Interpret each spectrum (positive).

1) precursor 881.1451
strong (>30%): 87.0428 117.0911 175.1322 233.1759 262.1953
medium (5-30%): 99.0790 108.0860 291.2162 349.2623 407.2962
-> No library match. No formula scored well. Fragments with one fitting formula: 117.0911 C6H13O2+. Retention time: 9.3 min.

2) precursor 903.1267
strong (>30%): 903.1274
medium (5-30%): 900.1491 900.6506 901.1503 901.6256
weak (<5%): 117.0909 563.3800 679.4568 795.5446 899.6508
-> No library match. No formula scored well. Fragments with one fitting formula: 117.0909 C6H13O2+. Retention time: 9.3 min.

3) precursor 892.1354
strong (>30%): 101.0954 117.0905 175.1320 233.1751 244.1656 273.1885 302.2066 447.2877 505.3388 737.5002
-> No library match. No formula scored well. Fragments with one fitting formula: 117.0905 C6H13O2+, 101.0954 C6H13O+. Retention time: 9.3 min.

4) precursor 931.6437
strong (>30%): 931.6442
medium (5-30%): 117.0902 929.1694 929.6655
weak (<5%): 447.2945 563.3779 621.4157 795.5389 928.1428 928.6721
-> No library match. No formula scored well. Fragments with one fitting formula: 117.0902 C6H13O2+. Retention time: 9.5 min.

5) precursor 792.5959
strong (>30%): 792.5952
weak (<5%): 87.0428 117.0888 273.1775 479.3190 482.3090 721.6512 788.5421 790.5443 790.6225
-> Ion formula C44H83NNaO9+; adduct and structure open. This ion alone may not settle the call. Retention time: 9.7 min.

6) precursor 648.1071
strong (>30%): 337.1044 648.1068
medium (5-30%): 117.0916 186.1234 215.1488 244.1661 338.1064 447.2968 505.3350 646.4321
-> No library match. No formula scored well. Retention time: 9.7 min.

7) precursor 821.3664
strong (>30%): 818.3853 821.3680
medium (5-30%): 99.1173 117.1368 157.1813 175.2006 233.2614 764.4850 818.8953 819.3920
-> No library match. No formula scored well. Retention time: 9.6 min.

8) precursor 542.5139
strong (>30%): 524.5029 [C33H66NO3+ (H2O lost)] 542.5139 [C33H68NO4+ (precursor)]
medium (5-30%): 240.2725 252.2673 [C17H34N+] 253.2712 270.2802 506.4916 [C33H64NO2+ (2 H2O lost)] 525.5057
weak (<5%): 272.2614 540.3176
-> Tentatively the lipid Cer 33:0;O3 (C33H67NO4, [M+H]+). A better scan would help confirm this. Retention time: 9.4 min.

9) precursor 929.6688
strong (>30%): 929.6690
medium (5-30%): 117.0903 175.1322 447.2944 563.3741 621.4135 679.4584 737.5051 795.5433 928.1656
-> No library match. No formula scored well. Fragments with one fitting formula: 117.0903 C6H13O2+. Retention time: 9.5 min.

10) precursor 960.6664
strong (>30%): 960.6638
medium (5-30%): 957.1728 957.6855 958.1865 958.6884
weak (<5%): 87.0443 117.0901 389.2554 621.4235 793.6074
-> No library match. No formula scored well. Fragments with one fitting formula: 87.0443 C4H7O2+. Retention time: 9.7 min.

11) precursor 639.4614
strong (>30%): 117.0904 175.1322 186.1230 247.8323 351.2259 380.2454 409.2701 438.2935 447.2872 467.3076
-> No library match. No formula scored well. Fragments with one fitting formula: 117.0904 C6H13O2+. Retention time: 9.8 min.

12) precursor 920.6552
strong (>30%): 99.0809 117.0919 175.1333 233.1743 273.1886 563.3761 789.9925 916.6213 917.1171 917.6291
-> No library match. No formula scored well. Retention time: 9.5 min.

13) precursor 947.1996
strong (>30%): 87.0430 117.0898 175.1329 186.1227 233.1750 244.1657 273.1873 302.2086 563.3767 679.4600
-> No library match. No formula scored well. Retention time: 9.8 min.

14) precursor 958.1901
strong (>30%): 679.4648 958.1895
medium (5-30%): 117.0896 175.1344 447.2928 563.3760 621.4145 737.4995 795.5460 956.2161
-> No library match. No formula scored well. Retention time: 9.7 min.

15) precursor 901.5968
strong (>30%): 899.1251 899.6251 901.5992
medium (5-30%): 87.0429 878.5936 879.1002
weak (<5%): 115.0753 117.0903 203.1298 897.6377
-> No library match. No formula scored well. Fragments with one fitting formula: 117.0903 C6H13O2+, 115.0753 C6H11O2+. Retention time: 9.5 min.

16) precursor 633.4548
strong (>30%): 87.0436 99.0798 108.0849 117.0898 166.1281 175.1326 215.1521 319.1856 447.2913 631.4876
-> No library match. No formula scored well. Fragments with one fitting formula: 99.0798 C6H11O+, 87.0436 C4H7O2+. Retention time: 9.8 min.

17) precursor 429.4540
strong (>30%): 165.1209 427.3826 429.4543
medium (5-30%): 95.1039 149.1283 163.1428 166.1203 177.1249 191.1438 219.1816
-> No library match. No formula scored well. Fragments with one fitting formula: 149.1283 C6H17N2O2+. Retention time: 9.7 min.

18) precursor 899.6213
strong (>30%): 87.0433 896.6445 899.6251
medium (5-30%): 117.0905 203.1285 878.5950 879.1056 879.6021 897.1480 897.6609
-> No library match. No formula scored well. Fragments with one fitting formula: 117.0905 C6H13O2+, 87.0433 C4H7O2+. Retention time: 9.5 min.

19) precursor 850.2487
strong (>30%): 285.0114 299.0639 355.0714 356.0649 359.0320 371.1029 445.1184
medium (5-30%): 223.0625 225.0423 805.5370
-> Likely siloxane background ion. Retention time: 9.5 min.

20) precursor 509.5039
strong (>30%): 254.2473 [C16H32NO+] 282.2786 [C18H36NO+] 509.5056 [C32H65N2O2+ (precursor)]
medium (5-30%): 142.9369 253.2651 271.2718 281.2971 283.2804 299.3029 507.3354
-> [M+H]+ of C32H64N2O2; a weak lead is N-[2-(tetradecanoylamino)ethyl]hexadecanamide, CCCCCCCCCCCCCCCC(=O)NCCNC(=O)CCCCCCCCCCCCC or something close to it. A better scan would help confirm this. Retention time: 9.7 min.
Possible structures for C32H64N2O2 [M+H]+ (probability): N-[2-(tetradecanoylamino)ethyl]hexadecanamide, CCCCCCCCCCCCCCCC(=O)NCCNC(=O)CCCCCCCCCCCCC, p=62% | other, p=38%

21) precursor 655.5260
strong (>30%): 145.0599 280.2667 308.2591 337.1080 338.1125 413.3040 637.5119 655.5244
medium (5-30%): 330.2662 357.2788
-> Ion formula C37H71N2O7+; adduct and structure open. Retention time: 9.4 min.

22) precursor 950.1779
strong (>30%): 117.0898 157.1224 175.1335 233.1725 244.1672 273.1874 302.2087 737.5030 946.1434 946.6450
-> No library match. No formula scored well. Fragments with one fitting formula: 157.1224 C9H17O2+. Retention time: 9.8 min.

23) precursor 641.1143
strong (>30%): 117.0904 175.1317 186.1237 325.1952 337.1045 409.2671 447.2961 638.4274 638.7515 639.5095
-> Ion formula probably C30H25O16+. A better scan would help confirm this. Much of the strong signal is not assigned to this ion. Retention time: 9.7 min.

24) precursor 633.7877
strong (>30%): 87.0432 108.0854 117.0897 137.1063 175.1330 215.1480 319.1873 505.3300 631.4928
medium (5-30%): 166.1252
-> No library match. No formula scored well. Retention time: 9.8 min.

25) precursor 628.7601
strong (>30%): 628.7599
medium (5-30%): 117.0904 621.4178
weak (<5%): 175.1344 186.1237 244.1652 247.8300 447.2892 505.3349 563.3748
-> Likely inorganic or metal-containing ion. A better scan would help confirm this. Retention time: 9.5 min.

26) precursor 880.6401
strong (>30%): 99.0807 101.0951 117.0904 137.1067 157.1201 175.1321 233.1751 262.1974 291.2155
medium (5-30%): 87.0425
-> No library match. No formula scored well. Fragments with one fitting formula: 137.1067 C8H13N2+, 117.0904 C6H13O2+. Retention time: 9.3 min.

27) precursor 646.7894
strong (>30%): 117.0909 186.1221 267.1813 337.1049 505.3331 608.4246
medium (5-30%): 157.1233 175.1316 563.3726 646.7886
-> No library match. No formula scored well. Fragments with one fitting formula: 117.0909 C6H13O2+. Retention time: 9.7 min.

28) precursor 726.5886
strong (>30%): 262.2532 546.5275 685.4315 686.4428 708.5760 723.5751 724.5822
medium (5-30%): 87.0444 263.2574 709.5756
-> Ion formula C42H80NO8+; adduct and structure open. A better scan would help confirm this. Retention time: 9.3 min.

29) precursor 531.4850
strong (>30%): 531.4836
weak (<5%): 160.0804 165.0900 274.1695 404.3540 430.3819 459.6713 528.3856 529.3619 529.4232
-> Ion formula C32H64N2NaO2+; adduct and structure open. This ion alone may not settle the call. Retention time: 9.7 min.

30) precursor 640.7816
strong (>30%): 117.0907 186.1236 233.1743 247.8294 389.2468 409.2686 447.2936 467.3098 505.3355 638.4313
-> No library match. No formula scored well. Fragments with one fitting formula: 117.0907 C6H13O2+. Retention time: 9.8 min.

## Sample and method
Organism or sample type: Homo sapiens
Mass spectrometer: maXis
Material: feces
Study: Danone fermentation study
